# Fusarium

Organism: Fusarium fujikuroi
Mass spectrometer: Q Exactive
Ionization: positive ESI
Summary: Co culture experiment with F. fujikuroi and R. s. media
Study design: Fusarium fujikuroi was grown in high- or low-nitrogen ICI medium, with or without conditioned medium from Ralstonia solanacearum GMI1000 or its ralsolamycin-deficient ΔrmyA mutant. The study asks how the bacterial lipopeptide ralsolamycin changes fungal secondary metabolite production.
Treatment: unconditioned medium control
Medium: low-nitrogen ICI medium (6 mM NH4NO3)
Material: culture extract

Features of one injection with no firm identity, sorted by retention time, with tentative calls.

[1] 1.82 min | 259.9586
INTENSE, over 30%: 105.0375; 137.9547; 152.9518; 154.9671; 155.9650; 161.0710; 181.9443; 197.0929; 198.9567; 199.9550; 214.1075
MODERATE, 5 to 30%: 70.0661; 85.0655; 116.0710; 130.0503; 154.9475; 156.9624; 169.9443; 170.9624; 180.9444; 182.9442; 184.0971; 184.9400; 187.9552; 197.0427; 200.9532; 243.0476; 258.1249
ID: No confident formula. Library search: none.

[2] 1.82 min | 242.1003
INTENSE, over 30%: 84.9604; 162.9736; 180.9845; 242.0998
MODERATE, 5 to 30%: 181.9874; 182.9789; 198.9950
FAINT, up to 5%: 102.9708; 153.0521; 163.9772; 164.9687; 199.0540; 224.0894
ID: Ion formula C9H17NNaO5+; adduct and structure open. This ion alone may not settle the call. Some main peaks are unassigned, so the spectrum may be mixed.

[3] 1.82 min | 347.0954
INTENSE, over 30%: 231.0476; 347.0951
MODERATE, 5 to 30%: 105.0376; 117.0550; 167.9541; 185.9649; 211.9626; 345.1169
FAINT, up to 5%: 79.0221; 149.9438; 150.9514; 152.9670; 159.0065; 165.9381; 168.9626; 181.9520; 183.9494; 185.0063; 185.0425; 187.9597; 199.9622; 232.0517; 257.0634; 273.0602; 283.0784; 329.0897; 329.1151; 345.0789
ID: Precursor loses C6H10O5 to 185.0425. Ion C12H20NaO10+, likely [M+Na]+ of C12H20O10; structure open. This scan alone may not settle the call. Confidence 0.83.

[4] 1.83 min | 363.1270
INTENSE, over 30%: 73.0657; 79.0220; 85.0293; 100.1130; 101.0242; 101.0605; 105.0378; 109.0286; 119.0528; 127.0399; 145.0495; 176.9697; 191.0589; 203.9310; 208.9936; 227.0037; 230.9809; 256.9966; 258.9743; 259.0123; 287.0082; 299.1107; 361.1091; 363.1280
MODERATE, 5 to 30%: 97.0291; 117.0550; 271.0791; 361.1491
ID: Precursor loses CH2O2 + H2O to 299.1107. Small ions: 127.0399 C6H7O3+, 117.0550 C5H9O3+, 101.0605 C5H9O2+, 101.0242 C4H5O3+, 100.1130 C6H14N+, 97.0291 C5H5O2+, 85.0293 C4H5O2+, 73.0657 C4H9O+. No confident formula. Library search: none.

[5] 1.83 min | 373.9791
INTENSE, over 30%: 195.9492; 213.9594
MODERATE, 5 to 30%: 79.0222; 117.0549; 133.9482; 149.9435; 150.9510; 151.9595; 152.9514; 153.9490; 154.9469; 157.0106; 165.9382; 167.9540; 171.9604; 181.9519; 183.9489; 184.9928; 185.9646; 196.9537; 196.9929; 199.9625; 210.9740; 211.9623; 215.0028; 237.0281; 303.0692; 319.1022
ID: Reads as inorganic or metal-containing ion. Confidence 0.80.

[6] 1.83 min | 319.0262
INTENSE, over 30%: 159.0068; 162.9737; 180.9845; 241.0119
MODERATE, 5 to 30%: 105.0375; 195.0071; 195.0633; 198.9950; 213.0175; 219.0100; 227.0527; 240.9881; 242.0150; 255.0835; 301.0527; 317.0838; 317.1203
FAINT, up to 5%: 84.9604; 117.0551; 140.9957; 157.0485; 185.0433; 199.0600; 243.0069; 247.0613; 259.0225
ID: Ranked ion formulas (unconfirmed): C9H12N4O5PS+ (score 0.10, explains 75%). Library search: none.

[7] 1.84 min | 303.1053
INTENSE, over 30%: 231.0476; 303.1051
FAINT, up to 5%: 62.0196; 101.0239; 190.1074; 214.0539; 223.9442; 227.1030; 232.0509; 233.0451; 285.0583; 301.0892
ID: Ion formula probably C11H20NaO8+. This scan alone may not settle the call. Confidence 0.86.

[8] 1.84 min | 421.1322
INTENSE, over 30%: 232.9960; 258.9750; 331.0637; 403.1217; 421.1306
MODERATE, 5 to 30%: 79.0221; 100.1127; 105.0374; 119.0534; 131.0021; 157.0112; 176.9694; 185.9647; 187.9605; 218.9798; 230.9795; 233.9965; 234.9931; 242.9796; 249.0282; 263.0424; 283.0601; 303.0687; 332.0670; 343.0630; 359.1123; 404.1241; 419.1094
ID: Reads as metal adduct ion. Confidence 0.54.

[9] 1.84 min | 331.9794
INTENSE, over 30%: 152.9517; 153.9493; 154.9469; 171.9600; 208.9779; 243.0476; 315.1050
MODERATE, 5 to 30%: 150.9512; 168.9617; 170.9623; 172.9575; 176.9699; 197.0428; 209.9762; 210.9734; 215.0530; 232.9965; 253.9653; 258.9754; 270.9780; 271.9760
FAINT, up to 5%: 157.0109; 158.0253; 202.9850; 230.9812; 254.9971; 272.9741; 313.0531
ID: Reads as inorganic or metal-containing ion. Confidence 0.80.

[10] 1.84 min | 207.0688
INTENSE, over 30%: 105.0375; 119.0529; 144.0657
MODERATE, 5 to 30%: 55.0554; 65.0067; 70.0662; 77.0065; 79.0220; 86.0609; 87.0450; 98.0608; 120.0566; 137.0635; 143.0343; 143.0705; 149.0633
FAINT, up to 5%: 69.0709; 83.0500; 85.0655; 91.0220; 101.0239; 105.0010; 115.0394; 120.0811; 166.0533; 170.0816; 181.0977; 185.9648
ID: Small ions: 144.0657 C6H10NO3+, 87.0450 C4H7O2+. No confident formula. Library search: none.

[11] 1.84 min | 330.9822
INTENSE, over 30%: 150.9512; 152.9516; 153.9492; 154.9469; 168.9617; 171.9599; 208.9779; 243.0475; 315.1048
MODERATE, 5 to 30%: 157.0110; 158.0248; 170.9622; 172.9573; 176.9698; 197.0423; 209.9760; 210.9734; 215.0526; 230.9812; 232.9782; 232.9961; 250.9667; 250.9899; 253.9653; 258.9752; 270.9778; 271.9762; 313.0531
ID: Reads as inorganic or metal-containing ion. Confidence 0.80.

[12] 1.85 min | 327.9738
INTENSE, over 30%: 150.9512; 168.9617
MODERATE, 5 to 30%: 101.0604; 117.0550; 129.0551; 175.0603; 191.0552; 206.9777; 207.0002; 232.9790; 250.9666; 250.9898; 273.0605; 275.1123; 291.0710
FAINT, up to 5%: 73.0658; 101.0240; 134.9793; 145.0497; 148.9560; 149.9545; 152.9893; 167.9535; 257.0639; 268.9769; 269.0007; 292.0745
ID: Small ions: 117.0550 C5H9O3+, 101.0604 C5H9O2+. No confident formula. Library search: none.

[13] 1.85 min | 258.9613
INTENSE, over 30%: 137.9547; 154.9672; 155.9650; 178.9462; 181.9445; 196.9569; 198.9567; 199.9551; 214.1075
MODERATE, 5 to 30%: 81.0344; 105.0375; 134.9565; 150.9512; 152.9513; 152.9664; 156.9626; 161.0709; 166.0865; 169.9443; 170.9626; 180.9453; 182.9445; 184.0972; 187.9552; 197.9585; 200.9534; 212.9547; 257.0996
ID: Reads as inorganic or metal-containing ion. Confidence 0.80.

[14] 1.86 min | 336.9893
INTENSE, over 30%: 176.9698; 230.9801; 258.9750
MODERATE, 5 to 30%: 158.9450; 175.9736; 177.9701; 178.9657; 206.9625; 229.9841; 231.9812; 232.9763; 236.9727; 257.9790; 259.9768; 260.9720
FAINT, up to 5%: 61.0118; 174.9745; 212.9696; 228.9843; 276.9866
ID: Reads as inorganic or metal-containing ion. Confidence 0.80.

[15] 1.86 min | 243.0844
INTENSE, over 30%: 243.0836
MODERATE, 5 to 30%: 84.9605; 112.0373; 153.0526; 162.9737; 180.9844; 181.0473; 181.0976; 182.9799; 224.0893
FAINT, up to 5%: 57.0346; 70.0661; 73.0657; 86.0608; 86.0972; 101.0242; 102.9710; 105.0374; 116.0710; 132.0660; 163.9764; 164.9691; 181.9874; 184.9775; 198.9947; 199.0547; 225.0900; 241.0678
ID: Small ions: 132.0660 C5H10NO3+, 101.0242 C4H5O3+, 86.0608 C4H8NO+, 73.0657 C4H9O+, 70.0661 C4H8N+. No confident formula. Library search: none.

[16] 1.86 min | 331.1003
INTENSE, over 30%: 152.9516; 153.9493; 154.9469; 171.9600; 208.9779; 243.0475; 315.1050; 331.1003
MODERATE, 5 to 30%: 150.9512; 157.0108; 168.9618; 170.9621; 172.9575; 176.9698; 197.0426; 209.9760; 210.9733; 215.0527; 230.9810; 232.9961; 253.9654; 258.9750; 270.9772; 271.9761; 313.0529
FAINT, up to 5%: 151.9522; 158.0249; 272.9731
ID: Ion formula C12H20NaO9+; adduct and structure open. This ion alone may not settle the call.

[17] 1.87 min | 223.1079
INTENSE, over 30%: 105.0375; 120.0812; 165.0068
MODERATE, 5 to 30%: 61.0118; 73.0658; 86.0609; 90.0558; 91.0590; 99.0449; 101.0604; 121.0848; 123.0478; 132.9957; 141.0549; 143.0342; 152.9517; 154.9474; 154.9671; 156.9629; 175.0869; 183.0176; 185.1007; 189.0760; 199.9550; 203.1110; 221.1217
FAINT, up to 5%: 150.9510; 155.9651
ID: Main product ions: 141.0549 C7H9O3+, 120.0812 C8H10N+, 90.0558 C3H8NO2+, 86.0609 C4H8NO+. Ion C11H15N2O3+, likely [M+H]+ of C11H14N2O3; structure open. Some main peaks are unassigned, so the spectrum may be mixed.

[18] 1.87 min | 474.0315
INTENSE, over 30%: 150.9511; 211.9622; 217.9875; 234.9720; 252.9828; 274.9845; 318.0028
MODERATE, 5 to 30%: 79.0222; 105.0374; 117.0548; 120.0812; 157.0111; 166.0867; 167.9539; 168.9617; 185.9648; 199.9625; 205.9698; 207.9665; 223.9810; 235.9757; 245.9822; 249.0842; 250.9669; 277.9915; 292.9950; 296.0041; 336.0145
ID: Reads as inorganic or metal-containing ion. Confidence 0.80.

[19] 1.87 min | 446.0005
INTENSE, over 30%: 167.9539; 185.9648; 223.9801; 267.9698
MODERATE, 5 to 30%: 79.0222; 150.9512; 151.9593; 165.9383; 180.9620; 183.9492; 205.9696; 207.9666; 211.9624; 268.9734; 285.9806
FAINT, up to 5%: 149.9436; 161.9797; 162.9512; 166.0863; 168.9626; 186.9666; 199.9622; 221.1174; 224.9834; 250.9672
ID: Reads as inorganic or metal-containing ion. Confidence 0.80.
